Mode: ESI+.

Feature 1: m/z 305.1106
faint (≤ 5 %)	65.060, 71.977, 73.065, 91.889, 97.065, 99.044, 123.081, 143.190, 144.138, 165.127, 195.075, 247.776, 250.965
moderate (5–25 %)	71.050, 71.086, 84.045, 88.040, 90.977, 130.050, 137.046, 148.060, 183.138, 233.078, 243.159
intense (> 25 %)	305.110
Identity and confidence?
Best ion formula, uncertain: C13H18N2NaO5+. This ion alone may not settle the call. Elutes at 3.1 min.
Annotated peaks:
- 71.050 = C4H7O+
- 71.086 = C5H11+
- 73.065 = C4H9O+
- 84.045 = C4H6NO+
- 88.040 = C3H6NO2+
- 97.065 = C6H9O+
- 99.044 = C5H7O2+
- 123.081 = C8H11O+
- 130.050 = C5H8NO3+
- 148.060 = C5H10NO4+
- 165.127 = C11H17O+
- 195.075 = C7H12N2NaO3+
- 233.078 = C11H14NaO4+ loss of C2H4N2O
- 305.110 = C13H18N2NaO5+ precursor

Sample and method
Organism or sample type: Homo sapiens
Mass spectrometer: Q Exactive
Study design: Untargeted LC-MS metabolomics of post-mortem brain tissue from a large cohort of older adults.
Material: brain tissue
Title: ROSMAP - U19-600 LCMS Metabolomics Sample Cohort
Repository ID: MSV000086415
